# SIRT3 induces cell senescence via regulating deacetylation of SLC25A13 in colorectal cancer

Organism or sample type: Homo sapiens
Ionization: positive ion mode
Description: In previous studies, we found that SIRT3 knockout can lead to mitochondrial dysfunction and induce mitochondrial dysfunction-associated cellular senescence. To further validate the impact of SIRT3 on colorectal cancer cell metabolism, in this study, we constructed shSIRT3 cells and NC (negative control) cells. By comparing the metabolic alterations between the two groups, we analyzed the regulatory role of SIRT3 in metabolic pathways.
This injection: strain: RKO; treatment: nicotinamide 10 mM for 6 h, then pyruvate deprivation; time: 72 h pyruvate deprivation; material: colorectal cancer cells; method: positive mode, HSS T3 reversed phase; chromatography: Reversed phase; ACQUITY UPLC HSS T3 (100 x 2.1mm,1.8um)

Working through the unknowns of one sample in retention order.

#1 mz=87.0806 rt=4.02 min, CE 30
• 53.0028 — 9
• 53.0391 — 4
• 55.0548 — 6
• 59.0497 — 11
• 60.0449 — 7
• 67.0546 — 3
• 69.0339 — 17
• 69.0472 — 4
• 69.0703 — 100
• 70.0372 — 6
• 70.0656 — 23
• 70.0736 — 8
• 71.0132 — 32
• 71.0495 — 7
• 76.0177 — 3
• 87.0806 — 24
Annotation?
Losses from the precursor: H2O to 69.0703. Low-mass fragments fit 71.0495 C4H7O+, 69.0703 C5H9+. The spectrum may be mixed.

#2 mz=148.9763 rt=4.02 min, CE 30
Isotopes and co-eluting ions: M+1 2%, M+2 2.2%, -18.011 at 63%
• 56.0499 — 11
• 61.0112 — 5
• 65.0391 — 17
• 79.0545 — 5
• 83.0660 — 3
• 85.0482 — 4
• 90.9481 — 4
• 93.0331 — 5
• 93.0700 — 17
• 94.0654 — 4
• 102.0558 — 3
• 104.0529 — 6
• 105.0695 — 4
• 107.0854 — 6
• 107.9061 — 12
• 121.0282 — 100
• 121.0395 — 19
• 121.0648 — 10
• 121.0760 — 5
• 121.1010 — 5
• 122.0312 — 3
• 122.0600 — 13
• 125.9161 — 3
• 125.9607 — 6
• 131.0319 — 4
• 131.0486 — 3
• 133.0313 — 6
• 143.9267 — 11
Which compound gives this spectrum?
Unknown.

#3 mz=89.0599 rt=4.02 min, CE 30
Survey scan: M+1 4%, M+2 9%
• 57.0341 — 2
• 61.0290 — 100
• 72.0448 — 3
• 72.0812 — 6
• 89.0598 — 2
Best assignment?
Ion C4H9O2+, likely [M+H]+ of C4H8O2; structure open. (p = 0.76).
Peak formulas, by exact mass: 61.0290 C2H5O2+ (C2H4 lost) | 89.0598 C4H9O2+ (precursor)
Chance of each structure for C4H8O2 [M+H]+: Ethyl acetate, CCOC(C)=O, p=0.41 | 2-methoxy-3-methyloxirane, COC1OC1C, p=0.05 | 2-methyloxetan-2-ol, CC1(O)CCO1, p=0.04 | none of these, p=0.50

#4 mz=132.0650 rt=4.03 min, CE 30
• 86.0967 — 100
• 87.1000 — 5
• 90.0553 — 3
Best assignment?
Best ion formula, uncertain: C5H10NO3+. Much of the strong signal is not assigned to this ion. The spectrum may be mixed.

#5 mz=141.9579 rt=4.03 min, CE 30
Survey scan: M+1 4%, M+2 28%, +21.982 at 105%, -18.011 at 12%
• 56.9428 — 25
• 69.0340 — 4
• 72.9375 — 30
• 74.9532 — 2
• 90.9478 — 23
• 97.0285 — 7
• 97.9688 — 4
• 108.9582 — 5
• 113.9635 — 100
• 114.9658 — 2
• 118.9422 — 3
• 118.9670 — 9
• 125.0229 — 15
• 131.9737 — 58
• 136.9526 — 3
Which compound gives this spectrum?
Reads as inorganic or metal-containing ion. (p = 0.80)

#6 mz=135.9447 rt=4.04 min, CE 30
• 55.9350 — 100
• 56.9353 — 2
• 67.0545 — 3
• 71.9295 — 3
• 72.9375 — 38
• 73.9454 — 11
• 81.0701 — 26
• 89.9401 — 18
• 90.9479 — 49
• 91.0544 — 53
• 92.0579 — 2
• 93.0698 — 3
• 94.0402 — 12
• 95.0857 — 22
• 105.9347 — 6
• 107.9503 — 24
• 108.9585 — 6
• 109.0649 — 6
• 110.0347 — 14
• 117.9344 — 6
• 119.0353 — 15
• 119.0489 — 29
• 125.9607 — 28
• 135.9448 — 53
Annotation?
Reads as inorganic or metal-containing ion. (p = 0.80) The spectrum may be mixed.

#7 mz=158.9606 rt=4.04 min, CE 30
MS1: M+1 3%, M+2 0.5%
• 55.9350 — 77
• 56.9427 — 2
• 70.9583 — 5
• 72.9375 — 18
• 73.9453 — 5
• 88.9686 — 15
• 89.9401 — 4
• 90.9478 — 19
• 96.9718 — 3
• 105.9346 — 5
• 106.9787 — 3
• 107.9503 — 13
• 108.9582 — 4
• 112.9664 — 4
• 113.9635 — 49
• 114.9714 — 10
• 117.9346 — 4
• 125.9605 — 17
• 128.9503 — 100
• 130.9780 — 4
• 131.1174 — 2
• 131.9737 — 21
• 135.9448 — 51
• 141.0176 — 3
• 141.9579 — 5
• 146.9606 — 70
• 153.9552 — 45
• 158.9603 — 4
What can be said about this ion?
Reads as inorganic or metal-containing ion. (p = 0.80)

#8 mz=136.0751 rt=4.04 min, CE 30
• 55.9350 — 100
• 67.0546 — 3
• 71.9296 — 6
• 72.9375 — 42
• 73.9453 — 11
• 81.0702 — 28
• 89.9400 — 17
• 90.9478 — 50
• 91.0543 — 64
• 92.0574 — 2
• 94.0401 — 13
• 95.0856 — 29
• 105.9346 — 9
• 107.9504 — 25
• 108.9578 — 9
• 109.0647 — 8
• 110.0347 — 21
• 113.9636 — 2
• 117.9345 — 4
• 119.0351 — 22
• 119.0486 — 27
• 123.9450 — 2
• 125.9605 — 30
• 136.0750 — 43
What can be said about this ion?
Composition C8H10NO+; not identified further. May be an in-source fragment. The spectrum may be mixed.

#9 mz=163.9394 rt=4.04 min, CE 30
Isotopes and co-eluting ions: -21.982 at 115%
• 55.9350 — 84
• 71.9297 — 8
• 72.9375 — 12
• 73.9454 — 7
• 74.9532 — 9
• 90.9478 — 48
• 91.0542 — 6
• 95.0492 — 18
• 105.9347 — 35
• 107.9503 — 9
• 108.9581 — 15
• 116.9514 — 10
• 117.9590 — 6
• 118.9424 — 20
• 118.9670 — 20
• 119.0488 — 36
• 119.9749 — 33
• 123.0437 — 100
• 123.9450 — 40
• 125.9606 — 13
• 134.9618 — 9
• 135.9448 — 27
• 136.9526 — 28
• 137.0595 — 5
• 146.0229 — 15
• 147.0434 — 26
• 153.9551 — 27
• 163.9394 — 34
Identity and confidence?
Reads as inorganic or metal-containing ion. A better scan would help confirm this. (p = 0.78)

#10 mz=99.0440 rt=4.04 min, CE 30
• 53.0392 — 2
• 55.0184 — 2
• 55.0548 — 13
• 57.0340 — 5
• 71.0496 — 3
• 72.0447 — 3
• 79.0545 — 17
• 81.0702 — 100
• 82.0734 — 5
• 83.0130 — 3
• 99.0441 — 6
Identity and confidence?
Ion C5H7O2+, likely [M+H]+ of C5H6O2; structure open. Much of the strong signal is not assigned to this ion. The spectrum may be mixed.

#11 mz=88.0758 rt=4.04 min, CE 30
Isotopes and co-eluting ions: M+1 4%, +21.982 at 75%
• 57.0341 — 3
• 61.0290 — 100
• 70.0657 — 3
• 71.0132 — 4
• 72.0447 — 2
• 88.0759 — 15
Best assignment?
Best ion formula, uncertain: C4H10NO+. Much of the strong signal is not assigned to this ion.

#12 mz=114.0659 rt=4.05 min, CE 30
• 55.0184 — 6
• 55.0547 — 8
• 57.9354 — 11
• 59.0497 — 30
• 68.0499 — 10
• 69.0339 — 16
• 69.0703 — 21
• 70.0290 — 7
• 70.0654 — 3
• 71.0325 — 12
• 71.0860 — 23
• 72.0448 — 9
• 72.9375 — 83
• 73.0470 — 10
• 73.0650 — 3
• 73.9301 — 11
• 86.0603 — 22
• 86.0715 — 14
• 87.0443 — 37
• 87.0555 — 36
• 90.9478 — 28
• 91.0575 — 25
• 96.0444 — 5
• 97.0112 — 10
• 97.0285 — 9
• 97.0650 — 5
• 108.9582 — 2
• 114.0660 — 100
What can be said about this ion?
Best ion formula, uncertain: C4H8N3O+. A better scan would help confirm this. The spectrum may be mixed.

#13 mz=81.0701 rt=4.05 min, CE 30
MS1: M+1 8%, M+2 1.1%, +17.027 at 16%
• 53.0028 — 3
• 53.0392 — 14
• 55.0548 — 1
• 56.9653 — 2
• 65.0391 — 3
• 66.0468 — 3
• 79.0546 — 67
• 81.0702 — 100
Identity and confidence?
Losses from the precursor: C2H4 to 53.0392. Low-mass fragments fit 79.0546 C6H7+.

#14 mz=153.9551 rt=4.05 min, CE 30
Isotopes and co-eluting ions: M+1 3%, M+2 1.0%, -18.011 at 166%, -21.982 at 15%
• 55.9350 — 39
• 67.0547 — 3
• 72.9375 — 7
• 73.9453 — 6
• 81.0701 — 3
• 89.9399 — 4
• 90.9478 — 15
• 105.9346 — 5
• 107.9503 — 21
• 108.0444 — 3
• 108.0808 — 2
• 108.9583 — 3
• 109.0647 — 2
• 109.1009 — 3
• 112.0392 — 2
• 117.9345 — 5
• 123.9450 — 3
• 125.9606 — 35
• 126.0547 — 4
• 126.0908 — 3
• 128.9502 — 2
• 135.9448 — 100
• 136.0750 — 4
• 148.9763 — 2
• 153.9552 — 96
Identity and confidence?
Reads as iron adduct ion (FeC2H5NO2Na+). (p = 0.97)

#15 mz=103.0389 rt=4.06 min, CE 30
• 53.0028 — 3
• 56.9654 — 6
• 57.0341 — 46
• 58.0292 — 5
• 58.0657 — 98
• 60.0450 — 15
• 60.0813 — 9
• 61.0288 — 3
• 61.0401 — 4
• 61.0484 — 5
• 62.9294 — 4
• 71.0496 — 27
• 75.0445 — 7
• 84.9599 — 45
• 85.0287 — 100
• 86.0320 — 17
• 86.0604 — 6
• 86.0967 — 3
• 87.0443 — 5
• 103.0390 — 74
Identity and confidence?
Best ion formula, uncertain: C4H7O3+. The spectrum may be mixed.

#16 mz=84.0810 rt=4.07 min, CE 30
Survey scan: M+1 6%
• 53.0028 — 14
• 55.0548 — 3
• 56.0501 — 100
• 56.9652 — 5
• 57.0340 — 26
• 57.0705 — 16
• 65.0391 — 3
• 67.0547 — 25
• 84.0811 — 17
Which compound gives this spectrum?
Ion C5H10N+, likely [M+H]+ of C5H9N; structure open. (p = 0.72).
Peak formulas, by exact mass: 56.0501 C3H6N+ (C2H4 lost) | 57.0705 C4H9+ (HCN lost) | 67.0547 C5H7+ (NH3 lost) | 84.0811 C5H10N+ (precursor)
Chance of each structure for C5H9N [M+H]+: Pentanenitrile, CCCCC#N, p=0.31 | 2-methyl-3-methylideneazetidine, C=C1CNC1C, p=0.04 | none of these, p=0.65

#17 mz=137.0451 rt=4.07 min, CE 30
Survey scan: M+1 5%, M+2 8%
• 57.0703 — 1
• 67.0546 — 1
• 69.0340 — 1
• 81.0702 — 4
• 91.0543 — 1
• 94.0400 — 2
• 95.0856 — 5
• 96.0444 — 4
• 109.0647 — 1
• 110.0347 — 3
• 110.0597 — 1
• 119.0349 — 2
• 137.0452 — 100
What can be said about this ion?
Ion C5H5N4O+, likely [M+H]+ of C5H4N4O; structure open.

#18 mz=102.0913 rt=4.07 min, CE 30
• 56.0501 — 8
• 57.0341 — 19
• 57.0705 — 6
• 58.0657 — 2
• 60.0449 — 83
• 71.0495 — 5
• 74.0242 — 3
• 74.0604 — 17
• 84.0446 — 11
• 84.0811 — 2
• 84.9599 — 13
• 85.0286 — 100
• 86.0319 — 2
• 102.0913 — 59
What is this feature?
Composition C5H12NO+; not identified further. The spectrum may be mixed.

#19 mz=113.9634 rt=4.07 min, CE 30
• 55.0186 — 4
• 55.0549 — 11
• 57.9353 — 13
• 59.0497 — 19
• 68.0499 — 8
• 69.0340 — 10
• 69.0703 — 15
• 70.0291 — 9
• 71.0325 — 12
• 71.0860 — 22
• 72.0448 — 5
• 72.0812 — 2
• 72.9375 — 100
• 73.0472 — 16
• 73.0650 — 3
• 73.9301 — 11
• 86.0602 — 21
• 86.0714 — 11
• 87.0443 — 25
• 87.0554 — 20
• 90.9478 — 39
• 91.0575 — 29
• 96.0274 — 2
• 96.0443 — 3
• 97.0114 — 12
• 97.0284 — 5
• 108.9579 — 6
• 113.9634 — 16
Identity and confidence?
Not annotated. The spectrum may be mixed.
